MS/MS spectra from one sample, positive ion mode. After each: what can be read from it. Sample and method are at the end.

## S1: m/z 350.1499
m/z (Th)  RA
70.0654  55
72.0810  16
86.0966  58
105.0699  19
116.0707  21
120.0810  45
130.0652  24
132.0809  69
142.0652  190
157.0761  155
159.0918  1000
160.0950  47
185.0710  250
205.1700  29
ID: Ranked ion formulas (unconfirmed): C20H20N3O3+ 0.69. The first would be C20H19N3O3 as [M+H]+. If C20H20N3O3+: fragments: 185.0710 C11H9N2O+, 159.0918 C10H11N2+, 157.0761 C10H9N2+, 142.0652 C10H8N+, 132.0809 C9H10N+, 120.0810 C8H10N+, 86.0966 C5H12N+, 70.0654 C4H8N+. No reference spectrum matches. Eluted at 149 s.

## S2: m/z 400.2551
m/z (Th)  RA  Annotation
57.0704  279  C4H9+
70.0654  373  C4H8N+
71.0858  477  C5H11+
73.0286  233  C3H5O2+
86.0965  568  C5H12N+
89.0598  216
109.0285  157  C6H5O2+
112.0869  132  C5H10N3+
116.0706  177  C5H10NO2+
158.0925  307  C6H12N3O2+
175.1190  213  C6H15N4O2+
198.1492  138  C11H20NO2+
285.1692  145  C15H25O5+
400.2555  1000  C18H34N5O5+ precursor
ID: Best ion formula, uncertain: C18H34N5O5+. Another ion of the same compound would help confirm this. Eluted at 153 s.

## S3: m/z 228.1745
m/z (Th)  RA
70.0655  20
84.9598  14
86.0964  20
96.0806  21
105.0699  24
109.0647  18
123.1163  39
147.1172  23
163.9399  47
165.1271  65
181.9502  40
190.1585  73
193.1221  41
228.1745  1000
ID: Best ion formula, uncertain: C16H22N+. Eluted at 156 s.

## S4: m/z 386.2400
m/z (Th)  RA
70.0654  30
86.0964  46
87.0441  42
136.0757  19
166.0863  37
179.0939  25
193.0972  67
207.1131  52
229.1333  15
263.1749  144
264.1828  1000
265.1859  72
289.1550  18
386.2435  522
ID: No confident formula. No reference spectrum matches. Eluted at 158 s.

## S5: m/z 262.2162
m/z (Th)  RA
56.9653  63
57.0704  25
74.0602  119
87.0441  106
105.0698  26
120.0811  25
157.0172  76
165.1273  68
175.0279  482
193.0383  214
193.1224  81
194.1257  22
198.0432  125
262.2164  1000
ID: The ion is C17H28NO+. Another ion of the same compound would help confirm this. Eluted at 162 s.

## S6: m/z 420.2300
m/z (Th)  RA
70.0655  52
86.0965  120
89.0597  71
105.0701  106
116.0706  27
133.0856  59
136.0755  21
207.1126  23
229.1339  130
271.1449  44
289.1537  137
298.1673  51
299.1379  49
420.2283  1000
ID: Low-mass fragments fit 116.0706 C5H10NO2+, 105.0701 C8H9+, 89.0597 C4H9O2+, 86.0965 C5H12N+, 70.0655 C4H8N+. Possible markers: 89.0597 (polyethylene glycol unit), 86.0965 (leucine or isoleucine immonium), 70.0655 (proline immonium). No confident formula. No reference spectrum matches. Eluted at 163 s.

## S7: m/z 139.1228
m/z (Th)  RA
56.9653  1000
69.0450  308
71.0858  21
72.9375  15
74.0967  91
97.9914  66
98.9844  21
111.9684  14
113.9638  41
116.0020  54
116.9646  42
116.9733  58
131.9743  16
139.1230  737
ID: Best ion formula, uncertain: C8H15N2+. Eluted at 164 s.

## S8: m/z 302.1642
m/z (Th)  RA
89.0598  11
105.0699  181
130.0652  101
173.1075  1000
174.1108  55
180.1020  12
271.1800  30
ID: Ranked ion formulas (unconfirmed): C20H20N3+ 0.74; C12H24N5O2S+ 0.14. The first would be C20H19N3 as [M+H]+. If C20H20N3+: peaks explained: 173.1075 C11H13N2+, 130.0652 C9H8N+, 105.0699 C8H9+. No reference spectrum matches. Eluted at 165 s.

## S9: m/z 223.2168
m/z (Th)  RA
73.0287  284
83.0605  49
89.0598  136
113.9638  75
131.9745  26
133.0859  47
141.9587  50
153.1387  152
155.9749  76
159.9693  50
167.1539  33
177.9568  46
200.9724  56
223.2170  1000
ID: Best ion formula, uncertain: C14H27N2+. Eluted at 168 s.

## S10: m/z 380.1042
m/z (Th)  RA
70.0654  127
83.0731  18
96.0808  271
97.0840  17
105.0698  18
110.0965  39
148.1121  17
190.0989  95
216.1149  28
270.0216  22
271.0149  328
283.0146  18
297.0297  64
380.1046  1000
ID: Low-mass fragments fit 148.1121 C10H14N+, 110.0965 C7H12N+, 105.0698 C8H9+, 96.0808 C6H10N+, 70.0654 C4H8N+. Possible markers: 70.0654 (proline immonium). Ranked ion formulas (unconfirmed): C21H19NO4P+ 0.16. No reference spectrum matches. Eluted at 170 s.

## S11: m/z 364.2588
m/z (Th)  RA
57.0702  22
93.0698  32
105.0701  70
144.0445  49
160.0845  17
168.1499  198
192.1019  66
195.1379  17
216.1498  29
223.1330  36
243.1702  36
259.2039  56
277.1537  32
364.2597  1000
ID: Ranked ion formulas (unconfirmed): C20H34N3O3+ 0.64. The first would be C20H33N3O3 as [M+H]+. If C20H34N3O3+: main product ions: 277.1537 C15H21N2O3+, 243.1702 C12H23N2O3+, 223.1330 C13H19O3+, 216.1498 C13H18N3+, 195.1379 C12H19O2+, 192.1019 C11H14NO2+, 168.1499 C9H18N3+, 144.0445 C9H6NO+, 105.0701 C8H9+, 93.0698 C7H9+, 57.0702 C4H9+. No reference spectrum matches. Eluted at 170 s.

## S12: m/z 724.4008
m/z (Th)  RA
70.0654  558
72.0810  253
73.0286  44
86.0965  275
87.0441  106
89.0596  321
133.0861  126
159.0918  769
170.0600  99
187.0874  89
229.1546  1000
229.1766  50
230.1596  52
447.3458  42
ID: Low-mass fragments fit 159.0918 C10H11N2+, 133.0861 C6H13O3+, 89.0596 C4H9O2+, 87.0441 C4H7O2+, 86.0965 C5H12N+, 72.0810 C4H10N+, 70.0654 C4H8N+. Possible markers: 159.0918 (tryptophan immonium), 89.0596 (polyethylene glycol unit), 86.0965 (leucine or isoleucine immonium). No confident formula. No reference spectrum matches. Eluted at 174 s.

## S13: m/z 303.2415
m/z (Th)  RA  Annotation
58.0656  255  C3H8N+
84.9598  20
91.0543  23
100.1121  42  C6H14N+
105.0699  257  C8H9+
114.1278  601  C7H16N+
120.0808  107  C8H10N+
134.0963  83  C9H12N+
148.1121  1000  C10H14N+
157.0763  95  C10H9N2+
170.1542  42  C10H20NO+
259.1232  42
276.1487  83
303.2449  85  C19H31N2O+ precursor
ID: Best ion formula, uncertain: C19H31N2O+. Eluted at 176 s.

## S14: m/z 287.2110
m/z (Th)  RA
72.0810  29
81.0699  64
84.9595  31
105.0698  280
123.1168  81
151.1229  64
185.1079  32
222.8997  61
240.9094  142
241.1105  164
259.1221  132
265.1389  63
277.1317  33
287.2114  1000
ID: Best ion formula, uncertain: C18H27N2O+. Eluted at 176 s.

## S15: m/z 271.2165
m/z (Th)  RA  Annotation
55.0547  21  C4H7+
67.0545  12  C5H7+
69.0702  24  C5H9+
81.0699  29  C6H9+
83.0856  35  C6H11+
84.9596  10
95.0852  38  C7H11+
105.0698  175  C8H9+
192.9097  20
201.1380  38  C13H17N2+
215.1549  30  C14H19N2+
252.2322  104
253.2360  12
271.2167  1000  C18H27N2+ precursor
ID: Best ion formula, uncertain: C18H27N2+. Eluted at 183 s.

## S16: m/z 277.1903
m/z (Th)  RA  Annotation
69.0705  19
85.0649  162  C5H9O+
89.0422  99
105.0698  288  C8H9+
106.0682  154
134.0963  102  C9H12N+
210.1847  116  C13H24NO+
211.1886  31
230.8822  29
232.1332  1000  C14H18NO2+
233.1378  76
235.1697  30
248.8909  25
258.1892  94
ID: C16H25N2O2+; most likely C16H24N2O2 as [M+H]+. No structure assigned. Eluted at 184 s.

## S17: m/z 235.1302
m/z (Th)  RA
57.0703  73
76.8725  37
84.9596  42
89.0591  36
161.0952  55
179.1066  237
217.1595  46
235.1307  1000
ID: Low-mass fragments fit 89.0591 C4H9O2+, 57.0703 C4H9+. Possible markers: 89.0591 (polyethylene glycol unit). No confident formula. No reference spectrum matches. Eluted at 193 s.

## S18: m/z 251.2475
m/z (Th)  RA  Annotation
73.0287  32
80.9481  30
87.0442  22
89.0598  6
95.0855  10  C7H11+
111.0918  36  C6H11N2+
181.1700  126  C11H21N2+
182.1732  7
205.1233  6
251.2482  1000  C16H31N2+ precursor
ID: Best ion formula, uncertain: C16H31N2+. Another ion of the same compound would help confirm this. Eluted at 197 s.

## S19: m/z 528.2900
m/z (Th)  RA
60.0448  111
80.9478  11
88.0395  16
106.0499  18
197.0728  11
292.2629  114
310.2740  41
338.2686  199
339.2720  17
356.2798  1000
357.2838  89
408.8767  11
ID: Low-mass fragments fit 60.0448 C2H6NO+. Ranked ion formulas (unconfirmed): C27H47NO5PS+ 0.09. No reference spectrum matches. Eluted at 198 s.

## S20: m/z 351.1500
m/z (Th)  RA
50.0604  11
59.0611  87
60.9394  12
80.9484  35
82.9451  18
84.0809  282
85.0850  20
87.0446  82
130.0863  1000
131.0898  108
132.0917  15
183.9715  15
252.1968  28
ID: Low-mass fragments fit 130.0863 C6H12NO2+, 87.0446 C4H7O2+, 84.0809 C5H10N+, 59.0611 C2H7N2+. Possible markers: 84.0809 (lysine or pipecolate immonium). Ranked ion formulas (unconfirmed): C12H23N4O8+ 0.14. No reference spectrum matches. Eluted at 206 s.

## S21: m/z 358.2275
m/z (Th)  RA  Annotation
78.8887  6
80.9482  10
84.0808  10  C5H10N+
86.0964  9  C5H12N+
89.0596  9
105.0700  116  C8H9+
126.9858  6
133.0862  10
184.0869  9  C11H10N3+
254.1639  9  C16H20N3+
288.1495  121  C19H18N3+
289.1544  7
341.2720  6
358.2281  1000  C24H28N3+ precursor
ID: Best ion formula, uncertain: C24H28N3+. Eluted at 208 s.

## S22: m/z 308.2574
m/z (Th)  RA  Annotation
60.0479  42
80.9480  479
82.9449  46
84.0808  328  C5H10N+
87.0441  387  C4H7O2+
95.0854  54  C7H11+
130.0862  1000  C6H12NO2+
212.8263  56
261.2220  66  C18H29O+
289.2164  101
290.2477  69  C19H32NO+
308.2578  370  C19H34NO2+ precursor
ID: Best ion formula, uncertain: C19H34NO2+. Eluted at 213 s.

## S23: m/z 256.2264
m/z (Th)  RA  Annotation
67.0546  80  C5H7+
71.0495  18
71.0858  87  C5H11+
81.0700  207  C6H9+
88.1121  1000  C5H14N+
89.0597  99
89.1155  18
123.1168  333  C9H15+
133.0861  58
133.1008  25
151.1118  33
169.1225  17
239.1483  50
256.2269  361  C15H30NO2+ precursor
ID: C15H30NO2+; most likely C15H29NO2 as [M+H]+. No structure assigned. Eluted at 213 s.

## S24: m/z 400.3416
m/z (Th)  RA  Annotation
71.0857  175  C5H11+
73.0287  517  C3H5O2+
81.0700  146  C6H9+
83.0857  98  C6H11+
86.0964  449  C5H12N+
89.0597  430
91.0542  142  C7H7+
93.0699  126  C7H9+
95.0854  127  C7H11+
105.0699  107  C8H9+
119.0854  111  C9H11+
131.0855  173  C10H11+
132.1020  1000  C6H14NO2+
133.0859  210
ID: Best ion formula, uncertain: C23H46NO4+. Class: Carboxylic acids and derivatives. Eluted at 215 s.

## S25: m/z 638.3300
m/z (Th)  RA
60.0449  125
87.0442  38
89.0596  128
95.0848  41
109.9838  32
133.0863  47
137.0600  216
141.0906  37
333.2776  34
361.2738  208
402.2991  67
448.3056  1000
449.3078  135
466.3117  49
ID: Low-mass fragments fit 89.0596 C4H9O2+, 60.0449 C2H6NO+. Ranked ion formulas (unconfirmed): C36H48NO9+ 0.20. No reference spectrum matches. Eluted at 217 s.

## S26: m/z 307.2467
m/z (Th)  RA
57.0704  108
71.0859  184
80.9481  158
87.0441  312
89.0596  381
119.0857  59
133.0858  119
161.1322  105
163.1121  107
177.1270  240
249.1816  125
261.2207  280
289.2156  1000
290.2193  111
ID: Best ion formula, uncertain: C16H35O5+. A better scan would help confirm this. Much of the strong signal is not assigned to this ion. Eluted at 230 s.

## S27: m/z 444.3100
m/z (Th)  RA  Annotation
73.0287  1000  C3H5O2+
74.0966  155  C4H12N+
80.9479  175
81.0701  87  C6H9+
89.0598  737
93.0697  95  C7H9+
109.1012  63  C8H13+
133.0860  350
134.0966  728  C9H12N+
177.1119  67
180.1019  742  C10H14NO2+
189.1640  58  C14H21+
229.1946  58  C17H25+
344.2231  71  C21H30NO3+
ID: Best ion formula, uncertain: C27H42NO4+. Eluted at 237 s.

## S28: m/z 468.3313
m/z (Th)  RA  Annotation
80.9482  44
84.0809  542  C5H10N+
95.0852  36
115.8967  28
129.8259  29
130.0862  1000  C6H12NO2+
173.1100  31
179.1024  30
242.8938  33
339.9300  42
442.8631  29
468.3334  461  C26H46NO6+ precursor
ID: Best ion formula, uncertain: C26H46NO6+. Eluted at 240 s.

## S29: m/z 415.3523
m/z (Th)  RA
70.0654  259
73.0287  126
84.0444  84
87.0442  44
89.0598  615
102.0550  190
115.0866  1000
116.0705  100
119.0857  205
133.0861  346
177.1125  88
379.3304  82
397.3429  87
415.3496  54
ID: Low-mass fragments fit 133.0861 C6H13O3+, 119.0857 C9H11+, 116.0705 C5H10NO2+, 115.0866 C5H11N2O+, 102.0550 C4H8NO2+, 89.0598 C4H9O2+, 84.0444 C4H6NO+, 73.0287 C3H5O2+, 70.0654 C4H8N+. Possible markers: 133.0861 (polyethylene glycol unit), 89.0598 (polyethylene glycol unit), 70.0654 (proline immonium). No confident formula. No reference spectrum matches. Eluted at 248 s.

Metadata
Source given for the study: environmental samples
Mass spectrometer: Q Exactive
Preparation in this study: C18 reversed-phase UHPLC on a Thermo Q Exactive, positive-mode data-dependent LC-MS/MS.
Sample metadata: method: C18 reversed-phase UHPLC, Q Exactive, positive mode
Project: EMP 500 Metabolomics
Repository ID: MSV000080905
